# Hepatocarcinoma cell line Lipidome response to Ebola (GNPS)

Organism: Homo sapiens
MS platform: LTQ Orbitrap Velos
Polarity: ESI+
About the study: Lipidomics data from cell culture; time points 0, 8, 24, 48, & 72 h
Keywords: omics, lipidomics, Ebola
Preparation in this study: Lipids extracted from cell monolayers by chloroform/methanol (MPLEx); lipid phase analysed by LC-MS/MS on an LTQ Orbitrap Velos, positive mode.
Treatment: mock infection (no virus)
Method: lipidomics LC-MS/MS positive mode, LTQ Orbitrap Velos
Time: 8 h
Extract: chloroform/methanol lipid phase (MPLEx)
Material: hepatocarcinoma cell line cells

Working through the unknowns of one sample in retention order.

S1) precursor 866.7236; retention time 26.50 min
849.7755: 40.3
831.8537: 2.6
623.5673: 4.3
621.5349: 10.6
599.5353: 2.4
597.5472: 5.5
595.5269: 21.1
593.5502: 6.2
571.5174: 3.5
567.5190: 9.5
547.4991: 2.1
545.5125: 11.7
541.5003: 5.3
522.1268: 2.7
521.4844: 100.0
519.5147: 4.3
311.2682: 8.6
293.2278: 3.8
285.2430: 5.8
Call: Tentative composition C55H96NO6+.

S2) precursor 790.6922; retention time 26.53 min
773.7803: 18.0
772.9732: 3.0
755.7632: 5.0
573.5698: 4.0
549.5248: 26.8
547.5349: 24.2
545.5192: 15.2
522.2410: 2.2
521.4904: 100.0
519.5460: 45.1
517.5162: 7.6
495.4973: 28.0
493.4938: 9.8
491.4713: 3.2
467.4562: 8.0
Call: Composition C49H92NO6+; not identified further. This scan alone may not settle the call.

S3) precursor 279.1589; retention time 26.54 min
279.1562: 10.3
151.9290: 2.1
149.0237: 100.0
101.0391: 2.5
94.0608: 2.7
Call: C16H23O4+; most likely C16H22O4 as [M+H]+. No structure assigned. Estimated probability 0.77.
Peak assignments: m/z 149.0237 C8H5O3+; m/z 279.1562 precursor
Structure candidates for C16H22O4 [M+H]+, most likely first: Dibutyl phthalate, CCCCOC(=O)c1ccccc1C(=O)OCCCC 0.27; Diisobutyl phthalate, CC(C)COC(=O)c1ccccc1C(=O)OCC(C)C 0.07; Octyl hydrogen phthalate, CCCCCCCCOC(=O)c1ccccc1C(=O)O 0.07; other 0.59

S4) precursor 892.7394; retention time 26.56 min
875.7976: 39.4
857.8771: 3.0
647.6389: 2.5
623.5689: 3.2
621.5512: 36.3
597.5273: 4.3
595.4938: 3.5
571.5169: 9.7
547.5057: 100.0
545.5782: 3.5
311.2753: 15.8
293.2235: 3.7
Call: Composition C57H98NO6+; not identified further. This scan alone may not settle the call.

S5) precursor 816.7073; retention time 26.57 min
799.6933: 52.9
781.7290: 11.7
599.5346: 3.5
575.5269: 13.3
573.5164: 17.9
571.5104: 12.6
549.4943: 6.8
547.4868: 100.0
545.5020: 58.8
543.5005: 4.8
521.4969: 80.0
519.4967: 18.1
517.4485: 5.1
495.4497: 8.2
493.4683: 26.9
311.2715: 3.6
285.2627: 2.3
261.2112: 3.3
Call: Tentative composition C51H94NO6+.

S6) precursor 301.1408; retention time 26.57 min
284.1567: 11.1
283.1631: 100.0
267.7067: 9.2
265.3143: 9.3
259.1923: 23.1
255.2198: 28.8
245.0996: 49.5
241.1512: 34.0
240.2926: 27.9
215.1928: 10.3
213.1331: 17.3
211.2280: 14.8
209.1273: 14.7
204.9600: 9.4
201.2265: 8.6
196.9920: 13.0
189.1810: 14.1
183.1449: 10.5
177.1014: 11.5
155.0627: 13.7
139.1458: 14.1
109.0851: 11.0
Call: Tentative composition C16H22NaO4+. Another ion of the same compound would help confirm this.

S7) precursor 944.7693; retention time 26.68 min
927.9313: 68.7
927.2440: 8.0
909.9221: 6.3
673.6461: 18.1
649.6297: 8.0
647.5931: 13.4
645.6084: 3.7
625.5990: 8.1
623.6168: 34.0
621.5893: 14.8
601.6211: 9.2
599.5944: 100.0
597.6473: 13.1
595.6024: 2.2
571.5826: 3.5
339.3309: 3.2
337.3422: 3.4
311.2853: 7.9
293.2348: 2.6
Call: Tentative composition C61H102NO6+.

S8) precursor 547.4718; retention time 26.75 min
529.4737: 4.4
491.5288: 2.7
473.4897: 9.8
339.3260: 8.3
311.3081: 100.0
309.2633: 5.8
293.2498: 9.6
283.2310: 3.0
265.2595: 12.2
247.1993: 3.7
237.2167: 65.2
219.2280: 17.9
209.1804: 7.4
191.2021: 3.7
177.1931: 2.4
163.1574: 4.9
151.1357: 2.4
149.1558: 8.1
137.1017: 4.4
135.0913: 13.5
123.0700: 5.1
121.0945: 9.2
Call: Tentative composition C35H63O4+. This scan alone may not settle the call. Some main peaks are unassigned, so the spectrum may be mixed.

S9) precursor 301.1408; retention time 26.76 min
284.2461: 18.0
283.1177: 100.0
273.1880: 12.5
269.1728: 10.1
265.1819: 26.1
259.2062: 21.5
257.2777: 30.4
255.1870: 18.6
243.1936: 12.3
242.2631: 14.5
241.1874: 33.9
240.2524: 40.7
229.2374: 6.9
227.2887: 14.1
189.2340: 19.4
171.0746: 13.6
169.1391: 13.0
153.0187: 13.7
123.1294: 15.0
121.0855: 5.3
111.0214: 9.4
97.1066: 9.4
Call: Composition C16H22NaO4+; not identified further. Another ion of the same compound would help confirm this.

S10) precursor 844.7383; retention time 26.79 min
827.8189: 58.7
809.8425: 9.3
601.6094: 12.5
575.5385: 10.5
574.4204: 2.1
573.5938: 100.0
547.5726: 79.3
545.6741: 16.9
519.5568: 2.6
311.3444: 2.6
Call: Tentative composition C53H98NO6+. This scan alone may not settle the call.

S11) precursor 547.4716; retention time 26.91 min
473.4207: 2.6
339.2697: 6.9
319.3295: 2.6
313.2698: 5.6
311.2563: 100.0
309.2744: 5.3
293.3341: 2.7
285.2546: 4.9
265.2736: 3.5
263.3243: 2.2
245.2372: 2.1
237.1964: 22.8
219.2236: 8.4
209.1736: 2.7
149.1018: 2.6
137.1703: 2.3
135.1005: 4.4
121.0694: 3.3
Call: Tentative composition C35H63O4+.

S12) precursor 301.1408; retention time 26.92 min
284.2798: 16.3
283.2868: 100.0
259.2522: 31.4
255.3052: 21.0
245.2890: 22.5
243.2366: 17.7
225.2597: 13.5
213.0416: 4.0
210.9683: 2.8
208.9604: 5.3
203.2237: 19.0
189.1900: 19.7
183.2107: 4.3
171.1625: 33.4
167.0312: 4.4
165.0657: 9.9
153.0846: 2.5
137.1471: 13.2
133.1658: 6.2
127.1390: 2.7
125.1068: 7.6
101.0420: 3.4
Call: Composition C16H22NaO4+; not identified further. Another ion of the same compound would help confirm this.

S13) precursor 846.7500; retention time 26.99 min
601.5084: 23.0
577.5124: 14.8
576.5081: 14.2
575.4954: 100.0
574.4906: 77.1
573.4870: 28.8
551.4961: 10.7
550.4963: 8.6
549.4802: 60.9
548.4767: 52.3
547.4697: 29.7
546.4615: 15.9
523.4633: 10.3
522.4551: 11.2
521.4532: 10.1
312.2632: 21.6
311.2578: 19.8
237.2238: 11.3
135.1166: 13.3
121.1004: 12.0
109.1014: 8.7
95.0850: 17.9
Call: Tentative composition C53H100NO6+. This scan alone may not settle the call.

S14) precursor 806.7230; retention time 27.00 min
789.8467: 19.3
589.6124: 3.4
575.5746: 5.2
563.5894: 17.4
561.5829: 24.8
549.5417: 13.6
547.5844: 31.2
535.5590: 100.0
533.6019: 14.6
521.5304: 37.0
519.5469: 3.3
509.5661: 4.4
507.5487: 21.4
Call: Tentative composition C50H96NO6+. This scan alone may not settle the call.

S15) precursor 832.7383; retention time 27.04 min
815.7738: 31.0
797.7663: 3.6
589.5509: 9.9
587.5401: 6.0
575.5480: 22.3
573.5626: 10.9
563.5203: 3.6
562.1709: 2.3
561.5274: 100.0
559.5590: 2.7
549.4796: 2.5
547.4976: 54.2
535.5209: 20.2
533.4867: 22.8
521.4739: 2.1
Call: Composition C52H98NO6+; not identified further.

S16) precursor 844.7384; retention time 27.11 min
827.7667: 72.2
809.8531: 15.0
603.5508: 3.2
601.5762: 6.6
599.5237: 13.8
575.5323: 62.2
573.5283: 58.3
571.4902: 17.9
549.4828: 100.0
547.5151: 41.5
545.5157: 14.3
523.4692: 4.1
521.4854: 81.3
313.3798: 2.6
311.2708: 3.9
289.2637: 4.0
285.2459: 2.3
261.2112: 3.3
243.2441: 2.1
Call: Tentative composition C53H98NO6+.

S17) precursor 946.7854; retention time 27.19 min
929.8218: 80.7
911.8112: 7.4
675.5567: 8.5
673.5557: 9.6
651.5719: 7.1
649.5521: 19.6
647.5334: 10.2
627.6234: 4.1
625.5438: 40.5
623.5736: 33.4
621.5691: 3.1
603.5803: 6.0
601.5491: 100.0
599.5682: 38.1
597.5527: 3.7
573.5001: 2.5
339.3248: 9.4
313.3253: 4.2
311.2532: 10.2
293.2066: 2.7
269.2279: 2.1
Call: Tentative composition C61H104NO6+. Some main peaks are unassigned, so the spectrum may be mixed.

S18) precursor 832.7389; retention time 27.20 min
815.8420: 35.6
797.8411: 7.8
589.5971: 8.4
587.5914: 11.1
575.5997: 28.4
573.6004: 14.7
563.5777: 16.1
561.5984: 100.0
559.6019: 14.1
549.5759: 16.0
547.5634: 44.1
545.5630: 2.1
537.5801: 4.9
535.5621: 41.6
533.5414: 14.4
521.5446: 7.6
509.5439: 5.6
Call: Tentative composition C52H98NO6+. This scan alone may not settle the call.

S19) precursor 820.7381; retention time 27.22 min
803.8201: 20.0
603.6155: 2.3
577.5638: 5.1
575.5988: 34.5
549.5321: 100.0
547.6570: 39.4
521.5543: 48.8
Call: Tentative composition C51H98NO6+.

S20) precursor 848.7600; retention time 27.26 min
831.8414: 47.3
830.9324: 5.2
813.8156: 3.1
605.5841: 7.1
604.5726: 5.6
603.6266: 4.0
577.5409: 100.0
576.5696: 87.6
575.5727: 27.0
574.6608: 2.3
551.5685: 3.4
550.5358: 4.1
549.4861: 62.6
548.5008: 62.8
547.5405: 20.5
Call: Composition C53H100NO6+; not identified further. The selected precursor is its M+2 isotope peak.

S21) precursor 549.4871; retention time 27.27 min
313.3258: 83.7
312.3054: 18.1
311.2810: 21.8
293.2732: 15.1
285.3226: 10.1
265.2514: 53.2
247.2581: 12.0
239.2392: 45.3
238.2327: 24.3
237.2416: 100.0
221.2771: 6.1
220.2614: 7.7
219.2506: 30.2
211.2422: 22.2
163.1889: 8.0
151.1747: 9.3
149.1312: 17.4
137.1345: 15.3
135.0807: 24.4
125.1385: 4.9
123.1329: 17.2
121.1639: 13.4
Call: Tentative composition C35H65O4+.

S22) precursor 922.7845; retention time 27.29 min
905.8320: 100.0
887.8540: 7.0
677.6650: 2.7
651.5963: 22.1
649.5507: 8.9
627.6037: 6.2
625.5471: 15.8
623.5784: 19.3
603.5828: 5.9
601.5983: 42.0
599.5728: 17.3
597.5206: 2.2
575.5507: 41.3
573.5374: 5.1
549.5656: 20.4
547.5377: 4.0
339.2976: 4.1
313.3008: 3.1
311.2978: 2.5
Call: Tentative composition C59H104NO6+.
